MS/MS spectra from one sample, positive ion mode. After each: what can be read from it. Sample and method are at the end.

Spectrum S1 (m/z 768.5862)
97.1018 2.93
104.1033 2.50
139.1116 2.27
139.1492 2.93
144.0608 2.08
146.9815 5.72
163.1097 2.08
184.0732 100.00
185.0750 2.50
217.0013 2.17
225.2579 2.46
309.1610 2.03
339.2941 2.65
406.7402 2.08
529.1787 2.13
563.5389 7.79 (C37H71O3+)
564.5311 2.88
580.5399 2.60
585.5276 3.07
586.5262 2.74
709.5170 14.17 (C41H74O7P+)
709.6375 2.55
710.5157 4.06 (C40H73NO7P+)
740.4925 2.50
768.5854 13.65 (C44H83NO7P+ (precursor))
Annotation: Likely formula C44H82NO7P ([M+H]+, ion C44H83NO7P+). Likely class: Glycerophospholipids. This scan alone may not settle the call. Observed at 12.1 min.

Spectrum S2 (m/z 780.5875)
111.1181 6.70
121.0962 6.70
127.0570 7.99
146.9818 7.73
155.1077 7.21
160.0844 7.09
175.1424 7.34
182.0422 7.60
184.0735 100.00
185.0769 9.80
252.1243 9.15 (C13H18NO4+)
269.2276 6.45 (C20H29+)
303.1690 6.57 (C15H28O4P+)
307.2986 8.89 (C21H39O+)
361.2724 29.52 (C23H37O3+)
389.3083 21.13
390.3148 6.57
417.3214 8.37
420.3240 11.60
508.9946 7.73
520.3541 6.70 (C30H51NO4P+)
562.3260 11.21
599.5087 7.48
641.5787 10.05
642.5829 14.43 (C42H76NO3+)
721.5170 9.92 (C42H74O7P+)
723.4744 7.48
724.4832 8.89
Annotation: Likely formula C45H82NO7P ([M+H]+, ion C45H83NO7P+). Likely class: Glycerophospholipids. Observed at 12.2 min.

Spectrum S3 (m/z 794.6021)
146.9814 6.83
155.0096 5.14 (C3H8O5P+)
184.0731 100.00
185.0750 9.40
186.0767 5.34
248.2477 4.46
265.2544 6.56
268.2701 6.70
339.2927 8.25
340.2926 5.88
341.3077 8.32
352.2862 7.10 (C21H38NO3+)
353.2834 4.46
459.2471 9.67 (C23H40O7P+)
589.5560 6.63 (C39H73O3+)
590.5439 9.60
591.5442 5.48
605.5484 22.38 (C39H73O4+)
606.5538 62.40 (C35H77NO4P+)
607.5555 22.31
608.5559 5.27
611.5402 5.14 (C41H71O3+)
735.5316 20.35 (C43H76O7P+)
736.5322 13.12
737.5482 4.39 (C43H78O7P+)
791.6370 6.35
792.6053 6.90
794.6027 21.03 (C46H85NO7P+ (precursor))
Annotation: Likely formula C46H84NO7P ([M+H]+, ion C46H85NO7P+). Likely class: Glycerophospholipids. Observed at 12.4 min.

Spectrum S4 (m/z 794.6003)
97.1019 8.42 (C7H13+)
98.1086 7.34
109.1005 8.80 (C8H13+)
123.1146 6.26
125.1326 4.79 (C9H17+)
136.1172 6.49
146.9816 17.83 (C2H5NaO4P+)
177.1664 4.32
184.0728 100.00
185.0761 8.50
186.0748 8.65
265.2517 7.03
267.2655 5.64 (C18H35O+)
268.2770 4.63
339.2818 7.72
352.2804 5.56 (C19H39NNaO3+)
353.2839 7.80 (C25H37O+)
589.5621 9.96
590.5545 4.56
605.5488 15.75
606.2725 4.86
606.5516 51.95
607.5552 18.38
611.5259 11.43
611.5358 4.86
735.5281 25.88 (C41H77NaO7P+)
736.5274 12.59 (C40H76NNaO7P+)
794.6024 16.44 (C44H86NNaO7P+ (precursor))
Annotation: Tentative composition C44H86NNaO7P+. Likely class: Glycerophospholipids. Observed at 12.5 min.

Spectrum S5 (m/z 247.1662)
107.0604 7.98 (C6H7N2+)
108.0468 4.46
108.0634 7.29
119.0802 4.21
119.9509 2.75
124.0866 100.00 (C6H10N3+)
125.0884 15.97
130.0667 3.00
131.0741 4.03
147.0900 3.26
148.0858 41.72 (C8H10N3+)
148.1080 5.06
148.9603 3.09
149.9871 2.92
153.0690 3.35
154.0382 3.60
163.1185 3.69
165.1130 20.00 (C8H13N4+)
166.1176 3.18
169.0959 2.92
175.0922 4.03
189.1146 11.16
194.8640 3.09
205.1590 3.18
206.1007 3.26
206.1351 4.64
229.1394 3.78
245.1255 2.83
Annotation: Tentative composition C12H19N6+. This spectrum alone may not be enough to confirm it. Observed at 12.6 min.

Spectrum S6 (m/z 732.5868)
109.1003 6.59 (C8H13+)
112.0845 6.88
121.1045 6.00
129.0722 6.15
141.1635 6.00 (C10H21+)
170.9930 5.71
184.0724 100.00
202.1286 6.88
217.1624 6.15
275.2800 7.76
307.3020 11.71
311.2603 6.15
312.2653 8.93
339.2856 29.42 (C21H39O3+)
340.2875 15.66
341.3069 13.46
342.3138 9.37 (C24H40N+)
378.8771 7.03
392.2942 17.71
393.2985 9.22 (C24H41O4+)
468.8115 6.15
489.3931 10.25
495.3681 10.69
507.3550 5.86
591.5637 18.59
592.5641 14.64 (C38H74NO3+)
593.5703 14.20
730.3953 8.78
Annotation: Tentative composition C41H83NO7P+. Likely class: Glycerophospholipids. Observed at 12.6 min.

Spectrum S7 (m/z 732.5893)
97.0630 8.69
99.1151 8.50
135.1180 15.71
137.0985 7.21
154.0612 9.06 (C4H13NO3P+)
155.1154 8.32
183.2141 7.58
184.0735 100.00
204.0442 7.21
267.2673 9.24 (C18H35O+)
293.2853 10.53 (C20H37O+)
307.3000 7.39 (C21H39O+)
308.2946 14.05 (C20H38NO+)
311.2726 11.46 (C23H35+)
313.8305 8.50
339.2907 53.81
340.2926 12.02
392.2793 9.61 (C23H38NO4+)
425.2933 8.69
439.3146 8.14 (C22H48O6P+)
506.3499 7.21
509.4579 12.02 (C32H61O4+)
551.5574 9.61 (C40H71+)
591.5734 30.69 (C39H75O3+)
592.5757 12.94
593.5894 9.43 (C39H77O3+)
650.3925 8.50
729.5536 7.95
Annotation: Tentative composition C41H83NO7P+. Likely class: Glycerophospholipids. Observed at 12.6 min.

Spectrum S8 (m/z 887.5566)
95.0846 8.58 (C7H11+)
109.1005 8.58 (C8H13+)
184.0721 7.39
193.1871 8.98
197.1574 12.18
252.0226 9.98
253.1074 9.98 (C13H17O5+)
283.0172 100.00 (C6H13NaO9P+)
284.0186 11.38
321.1127 8.78
324.0437 9.98
425.2244 9.18
504.3614 8.98
526.0934 7.78
598.2867 7.39
601.4990 11.18
605.5501 27.73
606.5391 10.58
607.5591 10.78
623.3110 10.58 (C27H53NaO12P+)
626.5349 7.39
627.5280 10.78
628.5540 7.98
629.5573 7.59
767.4770 7.59
782.8252 7.78
884.4982 8.58
887.5653 24.55 (C45H85NaO13P+ (precursor))
Annotation: Likely the lipid PI 36:1 (C45H85O13P, [M+Na]+). Observed at 12.8 min.

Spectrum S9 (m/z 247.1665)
97.0764 4.36 (C5H9N2+)
107.0600 14.86 (C6H7N2+)
109.0860 3.81
124.0867 100.00 (C6H10N3+)
125.0923 13.00
135.1153 5.29
148.0867 56.35 (C8H10N3+)
149.0877 8.73
159.0961 5.11
163.1201 3.81
165.1122 17.74 (C8H13N4+)
166.1178 5.57
171.0871 5.11
172.1012 7.24
176.0926 5.11 (C8H10N5+)
187.0434 3.99
187.1196 5.66
188.0791 3.71
188.1037 4.18
188.1400 6.68
189.1097 8.82
190.1153 3.99
190.1415 3.53
196.8726 3.71
207.1253 4.09
207.1568 3.81
231.1053 4.55
235.1254 3.62
Annotation: Tentative composition C12H19N6+. Observed at 13.1 min.

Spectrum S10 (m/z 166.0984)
96.0601 6.56
106.9043 4.33
107.0600 23.05 (C6H7N2+)
108.9055 5.45
109.0488 5.73
109.0750 7.54 (C6H9N2+)
111.0909 5.73 (C6H11N2+)
123.0765 12.01
124.0867 100.00 (C6H10N3+)
125.0794 7.68
131.0542 4.61
133.0760 6.15
136.0890 4.47
147.0893 6.01
148.0830 10.19
149.0946 7.82
150.0975 6.15
164.0903 7.12
166.0973 11.04
Annotation: Tentative composition C8H12N3O+. This scan alone may not settle the call. Observed at 13.5 min.

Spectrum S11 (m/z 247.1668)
107.0584 17.15
107.0814 8.50
108.0638 6.34
109.0800 6.20
115.9658 6.05
116.9516 5.47
122.0685 5.76
124.0870 100.00
125.0887 6.34
136.0519 8.94
148.0865 39.33
149.0889 6.92
149.1166 5.47
152.0913 5.04
160.0846 5.47
161.1035 4.90
163.0465 5.47
165.1138 11.82
188.1452 5.19
189.1265 6.34 (C13H17O+)
190.0966 5.19
200.1032 7.64
200.1286 5.76
202.0957 8.50
206.1365 8.07
207.1603 5.47
212.8824 5.19
230.1449 5.76
Annotation: Tentative composition C16H23O2+. This scan alone may not settle the call. Observed at 13.7 min.

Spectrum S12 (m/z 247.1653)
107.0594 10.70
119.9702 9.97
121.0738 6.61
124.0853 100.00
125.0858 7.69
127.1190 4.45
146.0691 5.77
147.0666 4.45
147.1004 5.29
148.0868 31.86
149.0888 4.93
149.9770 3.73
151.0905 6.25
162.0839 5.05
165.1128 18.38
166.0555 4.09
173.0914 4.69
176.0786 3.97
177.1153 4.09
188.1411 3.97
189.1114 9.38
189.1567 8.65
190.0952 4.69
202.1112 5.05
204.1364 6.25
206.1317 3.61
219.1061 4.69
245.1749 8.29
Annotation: Tentative composition C11H23N2O4+. This scan alone may not settle the call. Observed at 13.7 min.

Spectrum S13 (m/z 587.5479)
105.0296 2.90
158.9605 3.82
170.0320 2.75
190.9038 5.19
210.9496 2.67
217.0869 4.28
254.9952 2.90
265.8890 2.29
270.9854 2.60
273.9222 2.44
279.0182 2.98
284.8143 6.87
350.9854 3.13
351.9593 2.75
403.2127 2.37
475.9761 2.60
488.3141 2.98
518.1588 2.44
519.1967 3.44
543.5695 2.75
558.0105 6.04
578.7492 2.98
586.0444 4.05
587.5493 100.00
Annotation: Tentative composition C36H72N2NaO2+. Another ion of the same compound would help confirm this. Observed at 13.9 min.

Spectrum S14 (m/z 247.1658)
107.0575 13.22
121.0745 4.41 (C7H9N2+)
123.0839 5.09
124.0868 100.00 (C6H10N3+)
125.0881 8.13
126.1163 4.11
130.0624 5.09
140.1154 4.70
147.0889 4.21
148.0873 29.39 (C8H10N3+)
149.0929 5.19
158.0860 4.11
164.0721 4.80
165.1134 19.49 (C8H13N4+)
175.1147 4.50
176.1005 4.60
176.1428 4.50
187.1074 5.19
188.1255 6.07
188.1474 4.70
189.1145 8.03 (C10H13N4+)
200.9989 6.66
202.1364 6.27
203.1603 4.31
204.1487 4.41
205.0939 4.41
206.1435 4.60
216.0849 6.46
Annotation: Tentative composition C12H19N6+. Another ion of the same compound would help confirm this. Observed at 16.3 min.

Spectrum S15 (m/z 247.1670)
107.0599 9.98 (C6H7N2+)
124.0870 100.00 (C6H10N3+)
125.0895 6.32
148.0869 26.22 (C8H10N3+)
149.0885 2.40
165.1132 11.30 (C8H13N4+)
189.1134 3.70
Annotation: Tentative composition C12H19N6+. Observed at 16.4 min.

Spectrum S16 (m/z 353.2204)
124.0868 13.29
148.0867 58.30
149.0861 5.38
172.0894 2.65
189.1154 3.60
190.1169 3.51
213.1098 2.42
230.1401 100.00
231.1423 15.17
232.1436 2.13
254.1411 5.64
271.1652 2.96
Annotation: Candidate ion formulas, none certain: C17H29N4O4+ (69% of fragment height). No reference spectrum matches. Observed at 16.6 min.

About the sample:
Organism or sample type: Homo sapiens
MS platform: maXis
Study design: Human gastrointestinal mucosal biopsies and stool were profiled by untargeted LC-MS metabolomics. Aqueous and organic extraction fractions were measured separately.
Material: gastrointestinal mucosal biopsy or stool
Method: organic extract, maXis
Title: Human dataset
Keywords: Human, Gastrointestinal tract
Repository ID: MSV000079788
